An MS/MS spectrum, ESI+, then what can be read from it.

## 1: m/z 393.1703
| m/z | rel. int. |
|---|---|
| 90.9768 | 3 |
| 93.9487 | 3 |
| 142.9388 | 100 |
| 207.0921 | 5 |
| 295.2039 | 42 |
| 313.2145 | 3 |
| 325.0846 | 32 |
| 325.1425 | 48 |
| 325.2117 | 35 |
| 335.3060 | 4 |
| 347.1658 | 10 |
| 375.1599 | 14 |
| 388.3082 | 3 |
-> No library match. No confident formula. Mass differences fit H2O to 375.1599, CH2O2 to 347.1658. Retention time: 1313 s.

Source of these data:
Mass spectrometer: Q Exactive HF
Preparation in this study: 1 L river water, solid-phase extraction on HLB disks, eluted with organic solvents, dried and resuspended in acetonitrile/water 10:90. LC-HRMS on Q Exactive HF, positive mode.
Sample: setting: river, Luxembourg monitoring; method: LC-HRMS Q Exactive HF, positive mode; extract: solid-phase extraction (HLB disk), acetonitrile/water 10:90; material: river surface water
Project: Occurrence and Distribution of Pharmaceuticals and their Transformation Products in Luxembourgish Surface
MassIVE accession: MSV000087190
